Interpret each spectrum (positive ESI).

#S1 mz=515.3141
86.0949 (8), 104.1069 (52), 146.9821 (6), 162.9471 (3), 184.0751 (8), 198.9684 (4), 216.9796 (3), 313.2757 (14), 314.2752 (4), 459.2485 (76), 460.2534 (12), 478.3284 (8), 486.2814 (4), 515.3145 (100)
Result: Precursor loses C4H8 to 459.2485. By mass alone: 104.1069 C5H14NO+, 86.0949 C5H12N+. Commonly read as 104.1069 (choline), though other structures fit. Observed at 494 s.

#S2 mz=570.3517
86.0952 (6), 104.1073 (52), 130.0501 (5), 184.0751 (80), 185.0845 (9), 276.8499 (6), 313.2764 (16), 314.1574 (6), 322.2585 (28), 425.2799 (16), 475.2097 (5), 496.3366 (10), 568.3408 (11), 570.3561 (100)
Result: Tentatively the lipid LPC 22:5 (C30H52NO7P, [M+H]+). (p = 0.65). Observed at 493 s.
Peak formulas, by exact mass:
  86.0952 = C5H12N+
  104.1073 = C5H14NO+
  130.0501 = C5H8NO3+
  184.0751 = C12H10NO+
  425.2799 = C24H42O4P+ loss of C6H11NO3
  570.3561 = C30H53NO7P+ (precursor)

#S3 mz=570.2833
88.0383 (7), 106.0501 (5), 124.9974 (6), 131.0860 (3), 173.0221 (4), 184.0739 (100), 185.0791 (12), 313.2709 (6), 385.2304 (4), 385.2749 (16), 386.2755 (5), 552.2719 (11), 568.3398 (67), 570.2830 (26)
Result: C28H45NO9P+; most likely C28H44NO9P as [M+H]+. No structure assigned. Likely class: Glycerophospholipids. (p = 0.84). Observed at 476 s.
Peak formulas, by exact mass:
  88.0383 = C3H6NO2+
  106.0501 = C3H8NO3+
  313.2709 = C19H37O3+
  385.2749 = C25H37O3+ loss of C3H8NO6P
  552.2719 = C28H43NO8P+ loss of H2O
  570.2830 = C28H45NO9P+ (precursor)

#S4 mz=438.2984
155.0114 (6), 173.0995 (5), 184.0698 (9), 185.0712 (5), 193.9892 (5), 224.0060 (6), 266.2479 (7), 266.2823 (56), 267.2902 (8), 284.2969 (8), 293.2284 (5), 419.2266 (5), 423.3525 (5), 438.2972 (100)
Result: Ion formula probably C21H45NO6P+. (p = 0.80). Observed at 505 s.
Peak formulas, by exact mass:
  266.2479 = C17H32NO+ loss of C4H13O5P
  266.2823 = C18H36N+ loss of C3H9O6P
  284.2969 = C18H38NO+ loss of C3H7O5P
  438.2972 = C21H45NO6P+ (precursor)

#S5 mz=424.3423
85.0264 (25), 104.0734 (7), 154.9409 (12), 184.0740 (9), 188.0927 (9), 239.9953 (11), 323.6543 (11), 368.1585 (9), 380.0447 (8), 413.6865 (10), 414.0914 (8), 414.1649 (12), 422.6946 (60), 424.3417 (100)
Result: Composition C25H46NO4+; not identified further. A better scan would help confirm this. Observed at 507 s.

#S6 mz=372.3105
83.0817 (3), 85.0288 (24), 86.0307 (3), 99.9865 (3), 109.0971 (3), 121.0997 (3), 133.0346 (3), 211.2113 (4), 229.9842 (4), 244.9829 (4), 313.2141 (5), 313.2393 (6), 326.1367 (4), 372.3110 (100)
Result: Ion formula probably C21H42NO4+. Observed at 474 s.

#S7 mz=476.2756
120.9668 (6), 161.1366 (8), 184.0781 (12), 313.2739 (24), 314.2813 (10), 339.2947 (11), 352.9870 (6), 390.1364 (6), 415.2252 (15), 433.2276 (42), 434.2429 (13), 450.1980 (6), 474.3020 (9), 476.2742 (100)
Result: Composition C21H44NNaO7P+; not identified further. Observed at 492 s.

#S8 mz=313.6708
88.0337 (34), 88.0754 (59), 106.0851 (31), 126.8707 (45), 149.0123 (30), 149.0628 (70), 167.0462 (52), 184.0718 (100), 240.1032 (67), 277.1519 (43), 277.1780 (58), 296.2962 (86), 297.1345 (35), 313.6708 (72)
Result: By mass alone: 106.0851 C4H12NO2+, 88.0754 C4H10NO+. Observed at 488 s.

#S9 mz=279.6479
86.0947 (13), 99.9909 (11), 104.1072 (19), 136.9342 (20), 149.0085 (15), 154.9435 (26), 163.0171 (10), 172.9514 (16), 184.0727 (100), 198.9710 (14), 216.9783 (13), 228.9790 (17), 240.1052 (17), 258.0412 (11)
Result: Unknown. Observed at 481 s.

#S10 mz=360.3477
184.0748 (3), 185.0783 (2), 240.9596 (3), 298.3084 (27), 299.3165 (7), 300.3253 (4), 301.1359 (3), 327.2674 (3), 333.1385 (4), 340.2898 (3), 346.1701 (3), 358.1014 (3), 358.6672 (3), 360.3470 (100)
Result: Ion formula probably C21H46NO3+. (p = 0.84). Observed at 474 s.
Peak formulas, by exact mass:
  298.3084 = C19H40NO+ loss of C2H6O2
  300.3253 = C19H42NO+ loss of C2H4O2
  360.3470 = C21H46NO3+ (precursor)

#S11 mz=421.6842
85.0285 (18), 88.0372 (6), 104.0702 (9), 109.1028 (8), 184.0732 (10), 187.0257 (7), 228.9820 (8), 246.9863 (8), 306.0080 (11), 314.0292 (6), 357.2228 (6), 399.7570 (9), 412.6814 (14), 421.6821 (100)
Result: By mass alone: 104.0702 C4H10NO2+, 85.0285 C4H5O2+. Observed at 478 s.

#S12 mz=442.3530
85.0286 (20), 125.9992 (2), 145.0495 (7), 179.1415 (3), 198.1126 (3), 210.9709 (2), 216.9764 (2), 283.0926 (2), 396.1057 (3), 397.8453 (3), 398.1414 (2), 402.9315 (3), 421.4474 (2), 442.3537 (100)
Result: Ion formula probably C25H48NO5+. Likely class: Fatty Acyls. (p = 0.60). Observed at 484 s.
Peak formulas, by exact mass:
  85.0286 = C4H5O2+
  145.0495 = C6H9O4+
  179.1415 = C12H19O+
  198.1126 = C10H16NO3+
  442.3537 = C25H48NO5+ (precursor)

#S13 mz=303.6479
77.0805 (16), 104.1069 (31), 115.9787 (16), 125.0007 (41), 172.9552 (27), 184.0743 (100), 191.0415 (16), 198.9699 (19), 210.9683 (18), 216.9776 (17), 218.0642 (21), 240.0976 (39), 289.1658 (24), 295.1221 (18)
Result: No annotation. Observed at 481 s.

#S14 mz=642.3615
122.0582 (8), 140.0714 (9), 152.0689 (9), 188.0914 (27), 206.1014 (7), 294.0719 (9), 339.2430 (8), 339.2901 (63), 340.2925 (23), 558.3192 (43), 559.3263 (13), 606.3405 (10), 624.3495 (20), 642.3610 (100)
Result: Precursor loses H2O to 624.3495, 2 H2O to 606.3405. By mass alone: 140.0714 C7H10NO2+. Observed at 493 s.

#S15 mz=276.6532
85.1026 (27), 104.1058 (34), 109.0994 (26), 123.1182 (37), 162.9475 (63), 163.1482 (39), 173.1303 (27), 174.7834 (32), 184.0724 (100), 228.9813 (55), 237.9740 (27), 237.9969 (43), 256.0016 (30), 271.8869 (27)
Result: Unknown. Observed at 496 s.

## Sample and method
Source: Mus musculus
Mass spectrometer: Bruker impact HD (Q-TOF)
Preparation in this study: Untargeted LC-MS/MS on a Bruker impact HD Q-TOF of extracts from maternal and fetal tissues, serum, urine, feces and cecal content.
Material: fetal liver
Time: embryonic day 17.5
Project: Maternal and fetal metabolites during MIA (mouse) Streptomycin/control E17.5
